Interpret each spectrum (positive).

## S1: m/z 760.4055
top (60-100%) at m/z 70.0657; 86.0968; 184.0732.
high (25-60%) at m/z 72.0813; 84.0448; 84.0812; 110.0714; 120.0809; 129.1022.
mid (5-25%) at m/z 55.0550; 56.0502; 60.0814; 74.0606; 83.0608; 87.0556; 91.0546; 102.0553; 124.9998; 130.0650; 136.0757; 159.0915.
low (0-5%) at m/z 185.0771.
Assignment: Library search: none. No formula scored well. Fragments with one fitting formula: 159.0915 C10H11N2+, 130.0650 C9H8N+, 120.0809 C8H10N+, 110.0714 C5H8N3+, 102.0553 C4H8NO2+, 91.0546 C7H7+, 87.0556 C3H7N2O+, 86.0968 C5H12N+, 84.0812 C5H10N+, 84.0448 C4H6NO+, 83.0608 C4H7N2+, 74.0606 C3H8NO+, 72.0813 C4H10N+, 70.0657 C4H8N+, 60.0814 C3H10N+, 56.0502 C3H6N+, 55.0550 C4H7+. Possible markers: 120.0809 (phenylalanine immonium), 110.0714 (histidine immonium), 84.0812 (lysine or pipecolate immonium). tR 355 s.

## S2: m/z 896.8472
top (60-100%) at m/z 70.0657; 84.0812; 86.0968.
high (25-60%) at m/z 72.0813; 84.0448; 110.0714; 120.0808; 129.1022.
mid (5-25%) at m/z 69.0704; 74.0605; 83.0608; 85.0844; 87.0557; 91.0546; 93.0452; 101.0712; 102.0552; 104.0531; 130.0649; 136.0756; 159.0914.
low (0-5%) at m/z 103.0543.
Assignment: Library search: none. No formula scored well. Fragments with one fitting formula: 159.0914 C10H11N2+, 130.0649 C9H8N+, 120.0808 C8H10N+, 110.0714 C5H8N3+, 102.0552 C4H8NO2+, 101.0712 C4H9N2O+, 93.0452 C5H5N2+, 91.0546 C7H7+, 87.0557 C3H7N2O+, 86.0968 C5H12N+, 84.0812 C5H10N+, 84.0448 C4H6NO+, 83.0608 C4H7N2+, 74.0605 C3H8NO+, 72.0813 C4H10N+, 70.0657 C4H8N+, 69.0704 C5H9+. Possible markers: 120.0808 (phenylalanine immonium), 110.0714 (histidine immonium), 86.0968 (leucine or isoleucine immonium). tR 355 s.

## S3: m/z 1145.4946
top (60-100%) at m/z 84.0812 [C5H10N+]; 86.0968 [C5H12N+].
high (25-60%) at m/z 84.0448 [C4H6NO+]; 110.0714 [C5H8N3+]; 120.0808 [C8H10N+]; 129.1022 [C6H13N2O+]; 136.0757 [C8H10NO+].
mid (5-25%) at m/z 83.0609 [C4H7N2+]; 85.0845; 91.0546 [C7H7+]; 93.0449 [C5H5N2+]; 101.0713 [C4H9N2O+]; 102.0552 [C4H8NO2+]; 103.0545 [C8H7+]; 112.0872 [C5H10N3+]; 115.0867 [C5H11N2O+]; 119.0492 [C8H7O+]; 126.0551 [C6H8NO2+]; 130.0650 [C9H8N+]; 132.0809 [C9H10N+]; 138.0550 [C7H8NO2+]; 159.0914 [C10H11N2+].
Assignment: Best ion formula, uncertain: C59H73N10O10S2+. tR 358 s.

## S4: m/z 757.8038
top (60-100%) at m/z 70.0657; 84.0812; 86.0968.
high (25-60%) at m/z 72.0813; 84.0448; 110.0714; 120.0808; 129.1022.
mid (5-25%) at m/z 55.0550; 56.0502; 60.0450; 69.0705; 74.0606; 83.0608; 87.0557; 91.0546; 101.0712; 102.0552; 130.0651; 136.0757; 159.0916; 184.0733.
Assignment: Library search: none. No formula scored well. Fragments with one fitting formula: 159.0916 C10H11N2+, 130.0651 C9H8N+, 120.0808 C8H10N+, 110.0714 C5H8N3+, 102.0552 C4H8NO2+, 101.0712 C4H9N2O+, 91.0546 C7H7+, 87.0557 C3H7N2O+, 86.0968 C5H12N+, 84.0812 C5H10N+, 84.0448 C4H6NO+, 83.0608 C4H7N2+, 74.0606 C3H8NO+, 72.0813 C4H10N+, 70.0657 C4H8N+, 69.0705 C5H9+, 60.0450 C2H6NO+, 56.0502 C3H6N+, 55.0550 C4H7+. Possible markers: 120.0808 (phenylalanine immonium), 110.0714 (histidine immonium), 84.0812 (lysine or pipecolate immonium). tR 358 s.

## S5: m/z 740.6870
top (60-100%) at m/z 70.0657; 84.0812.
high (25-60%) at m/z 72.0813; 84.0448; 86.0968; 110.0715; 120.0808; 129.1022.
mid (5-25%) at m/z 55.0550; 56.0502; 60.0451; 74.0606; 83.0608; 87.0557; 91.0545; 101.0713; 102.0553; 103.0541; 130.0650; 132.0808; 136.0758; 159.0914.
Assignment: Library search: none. Tentative formulas, best first: C44H90N3O5+ (score 0.28, explains 100%). Fragments with one fitting formula: 159.0914 C10H11N2+, 132.0808 C9H10N+, 130.0650 C9H8N+, 120.0808 C8H10N+, 110.0715 C5H8N3+, 103.0541 C8H7+, 102.0553 C4H8NO2+, 101.0713 C4H9N2O+, 91.0545 C7H7+, 87.0557 C3H7N2O+, 86.0968 C5H12N+, 84.0812 C5H10N+, 84.0448 C4H6NO+, 83.0608 C4H7N2+, 74.0606 C3H8NO+, 72.0813 C4H10N+, 70.0657 C4H8N+, 60.0451 C2H6NO+, 56.0502 C3H6N+, 55.0550 C4H7+. Possible markers: 120.0808 (phenylalanine immonium), 110.0715 (histidine immonium), 86.0968 (leucine or isoleucine immonium). tR 358 s.

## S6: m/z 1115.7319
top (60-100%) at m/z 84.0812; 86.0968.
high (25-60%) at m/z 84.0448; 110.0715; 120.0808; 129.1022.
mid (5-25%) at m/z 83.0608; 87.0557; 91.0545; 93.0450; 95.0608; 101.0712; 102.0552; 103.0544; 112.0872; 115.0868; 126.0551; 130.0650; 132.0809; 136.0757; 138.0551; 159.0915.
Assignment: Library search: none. No formula scored well. Fragments with one fitting formula: 159.0915 C10H11N2+, 138.0551 C7H8NO2+, 132.0809 C9H10N+, 130.0650 C9H8N+, 126.0551 C6H8NO2+, 120.0808 C8H10N+, 115.0868 C5H11N2O+, 112.0872 C5H10N3+, 110.0715 C5H8N3+, 103.0544 C8H7+, 102.0552 C4H8NO2+, 101.0712 C4H9N2O+, 95.0608 C5H7N2+, 93.0450 C5H5N2+, 91.0545 C7H7+, 87.0557 C3H7N2O+, 86.0968 C5H12N+, 84.0812 C5H10N+, 84.0448 C4H6NO+, 83.0608 C4H7N2+. Possible markers: 120.0808 (phenylalanine immonium), 110.0715 (histidine immonium), 86.0968 (leucine or isoleucine immonium). tR 358 s.

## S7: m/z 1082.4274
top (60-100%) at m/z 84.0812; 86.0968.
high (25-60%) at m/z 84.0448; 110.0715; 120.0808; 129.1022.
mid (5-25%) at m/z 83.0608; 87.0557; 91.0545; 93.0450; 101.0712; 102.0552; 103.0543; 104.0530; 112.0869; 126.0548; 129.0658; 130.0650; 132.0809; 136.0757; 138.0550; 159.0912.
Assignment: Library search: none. No formula scored well. Fragments with one fitting formula: 132.0809 C9H10N+, 130.0650 C9H8N+, 129.0658 C5H9N2O2+, 120.0808 C8H10N+, 112.0869 C5H10N3+, 110.0715 C5H8N3+, 103.0543 C8H7+, 102.0552 C4H8NO2+, 101.0712 C4H9N2O+, 93.0450 C5H5N2+, 91.0545 C7H7+, 87.0557 C3H7N2O+, 86.0968 C5H12N+, 84.0812 C5H10N+, 84.0448 C4H6NO+, 83.0608 C4H7N2+. Possible markers: 120.0808 (phenylalanine immonium), 110.0715 (histidine immonium), 86.0968 (leucine or isoleucine immonium). tR 358 s.

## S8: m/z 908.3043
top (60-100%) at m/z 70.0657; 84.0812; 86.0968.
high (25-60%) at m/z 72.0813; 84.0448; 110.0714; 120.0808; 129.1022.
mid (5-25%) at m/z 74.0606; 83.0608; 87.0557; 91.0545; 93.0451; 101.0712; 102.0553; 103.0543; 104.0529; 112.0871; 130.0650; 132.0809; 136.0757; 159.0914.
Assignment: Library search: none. No formula scored well. Fragments with one fitting formula: 159.0914 C10H11N2+, 132.0809 C9H10N+, 130.0650 C9H8N+, 120.0808 C8H10N+, 112.0871 C5H10N3+, 110.0714 C5H8N3+, 103.0543 C8H7+, 102.0553 C4H8NO2+, 101.0712 C4H9N2O+, 93.0451 C5H5N2+, 91.0545 C7H7+, 87.0557 C3H7N2O+, 86.0968 C5H12N+, 84.0812 C5H10N+, 84.0448 C4H6NO+, 83.0608 C4H7N2+, 74.0606 C3H8NO+, 72.0813 C4H10N+, 70.0657 C4H8N+. Possible markers: 120.0808 (phenylalanine immonium), 110.0714 (histidine immonium), 86.0968 (leucine or isoleucine immonium). tR 360 s.

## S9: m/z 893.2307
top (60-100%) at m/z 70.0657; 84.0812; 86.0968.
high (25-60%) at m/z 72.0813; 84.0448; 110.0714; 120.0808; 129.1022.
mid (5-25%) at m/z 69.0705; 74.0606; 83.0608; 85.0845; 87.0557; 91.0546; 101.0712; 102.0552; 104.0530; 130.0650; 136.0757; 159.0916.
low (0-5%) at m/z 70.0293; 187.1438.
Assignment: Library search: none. No formula scored well. Fragments with one fitting formula: 159.0916 C10H11N2+, 130.0650 C9H8N+, 120.0808 C8H10N+, 110.0714 C5H8N3+, 102.0552 C4H8NO2+, 101.0712 C4H9N2O+, 91.0546 C7H7+, 87.0557 C3H7N2O+, 86.0968 C5H12N+, 84.0812 C5H10N+, 84.0448 C4H6NO+, 83.0608 C4H7N2+, 74.0606 C3H8NO+, 72.0813 C4H10N+, 70.0657 C4H8N+, 69.0705 C5H9+. Possible markers: 120.0808 (phenylalanine immonium), 110.0714 (histidine immonium), 86.0968 (leucine or isoleucine immonium). tR 361 s.

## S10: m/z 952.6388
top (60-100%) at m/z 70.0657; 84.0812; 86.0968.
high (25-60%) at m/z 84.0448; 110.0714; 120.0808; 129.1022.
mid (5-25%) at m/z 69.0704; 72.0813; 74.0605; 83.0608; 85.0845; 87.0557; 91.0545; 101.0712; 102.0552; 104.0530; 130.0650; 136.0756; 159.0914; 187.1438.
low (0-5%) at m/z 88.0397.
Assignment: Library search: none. No formula scored well. Fragments with one fitting formula: 159.0914 C10H11N2+, 130.0650 C9H8N+, 120.0808 C8H10N+, 110.0714 C5H8N3+, 102.0552 C4H8NO2+, 101.0712 C4H9N2O+, 91.0545 C7H7+, 87.0557 C3H7N2O+, 86.0968 C5H12N+, 84.0812 C5H10N+, 84.0448 C4H6NO+, 83.0608 C4H7N2+, 74.0605 C3H8NO+, 72.0813 C4H10N+, 70.0657 C4H8N+, 69.0704 C5H9+. Possible markers: 120.0808 (phenylalanine immonium), 110.0714 (histidine immonium), 86.0968 (leucine or isoleucine immonium). tR 361 s.

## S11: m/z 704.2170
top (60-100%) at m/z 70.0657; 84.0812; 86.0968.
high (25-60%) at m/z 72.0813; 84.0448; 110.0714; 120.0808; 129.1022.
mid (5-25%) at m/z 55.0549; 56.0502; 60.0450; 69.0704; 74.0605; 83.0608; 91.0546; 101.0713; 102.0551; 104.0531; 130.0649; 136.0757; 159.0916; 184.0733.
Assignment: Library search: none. No formula scored well. Fragments with one fitting formula: 159.0916 C10H11N2+, 130.0649 C9H8N+, 120.0808 C8H10N+, 110.0714 C5H8N3+, 102.0551 C4H8NO2+, 101.0713 C4H9N2O+, 91.0546 C7H7+, 86.0968 C5H12N+, 84.0812 C5H10N+, 84.0448 C4H6NO+, 83.0608 C4H7N2+, 74.0605 C3H8NO+, 72.0813 C4H10N+, 70.0657 C4H8N+, 69.0704 C5H9+, 60.0450 C2H6NO+, 56.0502 C3H6N+, 55.0549 C4H7+. Possible markers: 120.0808 (phenylalanine immonium), 110.0714 (histidine immonium), 84.0812 (lysine or pipecolate immonium). tR 361 s.

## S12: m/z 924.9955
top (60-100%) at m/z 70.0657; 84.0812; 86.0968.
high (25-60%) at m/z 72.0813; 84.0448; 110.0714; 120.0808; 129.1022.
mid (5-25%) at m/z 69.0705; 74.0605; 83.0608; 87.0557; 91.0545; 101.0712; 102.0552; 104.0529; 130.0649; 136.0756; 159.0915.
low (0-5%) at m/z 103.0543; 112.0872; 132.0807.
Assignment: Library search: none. No formula scored well. Fragments with one fitting formula: 159.0915 C10H11N2+, 130.0649 C9H8N+, 120.0808 C8H10N+, 110.0714 C5H8N3+, 102.0552 C4H8NO2+, 101.0712 C4H9N2O+, 91.0545 C7H7+, 87.0557 C3H7N2O+, 86.0968 C5H12N+, 84.0812 C5H10N+, 84.0448 C4H6NO+, 83.0608 C4H7N2+, 74.0605 C3H8NO+, 72.0813 C4H10N+, 70.0657 C4H8N+, 69.0705 C5H9+. Possible markers: 120.0808 (phenylalanine immonium), 110.0714 (histidine immonium), 86.0968 (leucine or isoleucine immonium). tR 361 s.

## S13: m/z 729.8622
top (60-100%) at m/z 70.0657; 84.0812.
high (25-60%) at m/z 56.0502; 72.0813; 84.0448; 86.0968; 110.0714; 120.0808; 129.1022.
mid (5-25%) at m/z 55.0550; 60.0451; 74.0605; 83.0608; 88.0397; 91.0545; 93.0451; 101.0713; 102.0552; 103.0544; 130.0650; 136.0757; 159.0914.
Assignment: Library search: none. No formula scored well. Fragments with one fitting formula: 159.0914 C10H11N2+, 130.0650 C9H8N+, 120.0808 C8H10N+, 110.0714 C5H8N3+, 103.0544 C8H7+, 102.0552 C4H8NO2+, 101.0713 C4H9N2O+, 93.0451 C5H5N2+, 91.0545 C7H7+, 88.0397 C3H6NO2+, 86.0968 C5H12N+, 84.0812 C5H10N+, 84.0448 C4H6NO+, 83.0608 C4H7N2+, 74.0605 C3H8NO+, 72.0813 C4H10N+, 70.0657 C4H8N+, 60.0451 C2H6NO+, 56.0502 C3H6N+, 55.0550 C4H7+. Possible markers: 120.0808 (phenylalanine immonium), 110.0714 (histidine immonium), 84.0812 (lysine or pipecolate immonium). tR 363 s.

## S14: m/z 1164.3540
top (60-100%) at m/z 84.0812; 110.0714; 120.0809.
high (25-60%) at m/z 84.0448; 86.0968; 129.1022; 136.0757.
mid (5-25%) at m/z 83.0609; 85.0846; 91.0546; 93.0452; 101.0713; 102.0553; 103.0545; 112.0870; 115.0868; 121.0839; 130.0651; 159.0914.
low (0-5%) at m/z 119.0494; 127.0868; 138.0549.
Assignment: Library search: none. No formula scored well. Fragments with one fitting formula: 159.0914 C10H11N2+, 130.0651 C9H8N+, 120.0809 C8H10N+, 115.0868 C5H11N2O+, 112.0870 C5H10N3+, 110.0714 C5H8N3+, 103.0545 C8H7+, 102.0553 C4H8NO2+, 101.0713 C4H9N2O+, 93.0452 C5H5N2+, 91.0546 C7H7+, 86.0968 C5H12N+, 84.0812 C5H10N+, 84.0448 C4H6NO+, 83.0609 C4H7N2+. Possible markers: 120.0809 (phenylalanine immonium), 110.0714 (histidine immonium), 91.0546 (benzyl or tropylium). tR 363 s.

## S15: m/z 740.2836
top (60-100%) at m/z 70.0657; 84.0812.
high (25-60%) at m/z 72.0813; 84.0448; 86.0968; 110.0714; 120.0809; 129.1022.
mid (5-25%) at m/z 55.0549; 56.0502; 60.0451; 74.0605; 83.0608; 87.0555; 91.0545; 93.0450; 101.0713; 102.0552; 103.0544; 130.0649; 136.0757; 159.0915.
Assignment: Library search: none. Tentative formulas, best first: C28H46N5O18+ (score 0.17, explains 100%). Fragments with one fitting formula: 159.0915 C10H11N2+, 130.0649 C9H8N+, 120.0809 C8H10N+, 110.0714 C5H8N3+, 103.0544 C8H7+, 102.0552 C4H8NO2+, 101.0713 C4H9N2O+, 93.0450 C5H5N2+, 91.0545 C7H7+, 87.0555 C3H7N2O+, 86.0968 C5H12N+, 84.0812 C5H10N+, 84.0448 C4H6NO+, 83.0608 C4H7N2+, 74.0605 C3H8NO+, 72.0813 C4H10N+, 70.0657 C4H8N+, 60.0451 C2H6NO+, 56.0502 C3H6N+, 55.0549 C4H7+. Possible markers: 120.0809 (phenylalanine immonium), 110.0714 (histidine immonium), 86.0968 (leucine or isoleucine immonium). tR 364 s.

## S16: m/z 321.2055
top (60-100%) at m/z 84.9601.
high (25-60%) at m/z 67.0548 [C5H7+]; 79.0547 [C6H7+]; 81.0703 [C6H9+]; 93.0702 [C7H9+]; 95.0858 [C7H11+]; 107.0857 [C8H11+]; 289.1791.
mid (5-25%) at m/z 55.0549 [C4H7+]; 69.0704 [C5H9+]; 83.0859 [C6H11+]; 91.0546 [C7H7+]; 105.0703 [C8H9+]; 109.1014 [C8H13+]; 119.0857 [C9H11+]; 121.1009; 133.1015 [C10H13+]; 136.0617; 256.8934; 274.8539; 291.1958 [C18H27O3+ (CH2O lost)]; 319.2625.
Assignment: Composition C19H29O4+; not identified further. tR 365 s.

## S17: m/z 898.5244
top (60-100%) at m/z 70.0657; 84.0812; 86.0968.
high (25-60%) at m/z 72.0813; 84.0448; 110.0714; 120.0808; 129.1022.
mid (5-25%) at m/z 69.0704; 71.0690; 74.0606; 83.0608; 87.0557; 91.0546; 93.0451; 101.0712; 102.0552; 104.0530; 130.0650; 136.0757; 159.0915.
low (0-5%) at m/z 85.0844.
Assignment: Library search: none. No formula scored well. Fragments with one fitting formula: 159.0915 C10H11N2+, 130.0650 C9H8N+, 120.0808 C8H10N+, 110.0714 C5H8N3+, 102.0552 C4H8NO2+, 101.0712 C4H9N2O+, 93.0451 C5H5N2+, 91.0546 C7H7+, 87.0557 C3H7N2O+, 86.0968 C5H12N+, 84.0812 C5H10N+, 84.0448 C4H6NO+, 83.0608 C4H7N2+, 74.0606 C3H8NO+, 72.0813 C4H10N+, 70.0657 C4H8N+, 69.0704 C5H9+. Possible markers: 120.0808 (phenylalanine immonium), 110.0714 (histidine immonium), 86.0968 (leucine or isoleucine immonium). tR 365 s.

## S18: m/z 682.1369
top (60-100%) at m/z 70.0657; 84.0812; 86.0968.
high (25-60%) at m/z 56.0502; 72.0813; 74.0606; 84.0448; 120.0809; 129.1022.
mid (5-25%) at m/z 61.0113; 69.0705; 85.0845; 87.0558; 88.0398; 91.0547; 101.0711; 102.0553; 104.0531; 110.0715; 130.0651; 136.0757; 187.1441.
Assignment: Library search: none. No formula scored well. Fragments with one fitting formula: 130.0651 C9H8N+, 120.0809 C8H10N+, 110.0715 C5H8N3+, 102.0553 C4H8NO2+, 101.0711 C4H9N2O+, 91.0547 C7H7+, 88.0398 C3H6NO2+, 87.0558 C3H7N2O+, 86.0968 C5H12N+, 84.0812 C5H10N+, 84.0448 C4H6NO+, 74.0606 C3H8NO+, 72.0813 C4H10N+, 70.0657 C4H8N+, 69.0705 C5H9+, 56.0502 C3H6N+. Possible markers: 120.0809 (phenylalanine immonium), 110.0715 (histidine immonium), 86.0968 (leucine or isoleucine immonium). tR 367 s.

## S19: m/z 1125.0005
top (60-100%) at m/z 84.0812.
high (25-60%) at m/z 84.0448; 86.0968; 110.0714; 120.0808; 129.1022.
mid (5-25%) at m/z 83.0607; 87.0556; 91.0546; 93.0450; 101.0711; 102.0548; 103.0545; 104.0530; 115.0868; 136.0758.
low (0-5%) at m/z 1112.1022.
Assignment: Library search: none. No formula scored well. Fragments with one fitting formula: 120.0808 C8H10N+, 115.0868 C5H11N2O+, 110.0714 C5H8N3+, 103.0545 C8H7+, 102.0548 C4H8NO2+, 101.0711 C4H9N2O+, 93.0450 C5H5N2+, 91.0546 C7H7+, 87.0556 C3H7N2O+, 86.0968 C5H12N+, 84.0812 C5H10N+, 84.0448 C4H6NO+, 83.0607 C4H7N2+. Possible markers: 120.0808 (phenylalanine immonium), 110.0714 (histidine immonium), 86.0968 (leucine or isoleucine immonium). tR 367 s.

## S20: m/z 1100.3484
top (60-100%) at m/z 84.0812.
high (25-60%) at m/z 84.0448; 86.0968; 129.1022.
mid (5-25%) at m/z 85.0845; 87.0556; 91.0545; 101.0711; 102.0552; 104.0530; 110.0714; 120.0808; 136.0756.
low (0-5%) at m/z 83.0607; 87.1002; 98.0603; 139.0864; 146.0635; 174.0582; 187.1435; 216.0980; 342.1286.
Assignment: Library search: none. No formula scored well. Fragments with one fitting formula: 120.0808 C8H10N+, 110.0714 C5H8N3+, 102.0552 C4H8NO2+, 101.0711 C4H9N2O+, 91.0545 C7H7+, 87.0556 C3H7N2O+, 86.0968 C5H12N+, 84.0812 C5H10N+, 84.0448 C4H6NO+. Possible markers: 120.0808 (phenylalanine immonium), 110.0714 (histidine immonium), 86.0968 (leucine or isoleucine immonium). tR 367 s.

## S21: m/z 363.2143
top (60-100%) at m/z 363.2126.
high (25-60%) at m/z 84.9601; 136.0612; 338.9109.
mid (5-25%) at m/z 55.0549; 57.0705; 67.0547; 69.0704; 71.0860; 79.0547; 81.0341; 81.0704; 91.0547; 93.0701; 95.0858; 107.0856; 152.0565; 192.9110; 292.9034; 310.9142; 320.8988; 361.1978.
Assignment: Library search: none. No formula scored well. Fragments with one fitting formula: 107.0856 C8H11+, 95.0858 C7H11+, 93.0701 C7H9+, 91.0547 C7H7+, 81.0704 C6H9+, 81.0341 C5H5O+, 79.0547 C6H7+, 71.0860 C5H11+, 69.0704 C5H9+, 67.0547 C5H7+, 57.0705 C4H9+, 55.0549 C4H7+. Possible markers: 91.0547 (benzyl or tropylium). tR 368 s.

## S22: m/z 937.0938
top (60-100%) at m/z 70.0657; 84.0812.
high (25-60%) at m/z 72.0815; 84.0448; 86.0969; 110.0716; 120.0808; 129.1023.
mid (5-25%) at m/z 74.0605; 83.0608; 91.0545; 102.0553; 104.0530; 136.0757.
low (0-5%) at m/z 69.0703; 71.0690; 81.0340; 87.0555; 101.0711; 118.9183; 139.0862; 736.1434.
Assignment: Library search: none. No formula scored well. Fragments with one fitting formula: 129.1023 C6H13N2O+, 120.0808 C8H10N+, 110.0716 C5H8N3+, 102.0553 C4H8NO2+, 91.0545 C7H7+, 86.0969 C5H12N+, 84.0812 C5H10N+, 84.0448 C4H6NO+, 83.0608 C4H7N2+, 74.0605 C3H8NO+, 72.0815 C4H10N+, 70.0657 C4H8N+. Possible markers: 120.0808 (phenylalanine immonium), 110.0716 (histidine immonium), 86.0969 (leucine or isoleucine immonium). tR 370 s.

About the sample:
Sample origin: Mus musculus
Acquired on: Q Exactive Plus
Study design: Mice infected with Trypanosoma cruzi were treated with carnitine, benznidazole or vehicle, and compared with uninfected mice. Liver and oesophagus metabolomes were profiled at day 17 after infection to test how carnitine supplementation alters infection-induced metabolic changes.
Time: 17 days after infection
Method: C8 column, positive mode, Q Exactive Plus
Material: oesophagus
Health: healthy
Strain: C3H/HeJ
Treatment: uninfected, no treatment
Data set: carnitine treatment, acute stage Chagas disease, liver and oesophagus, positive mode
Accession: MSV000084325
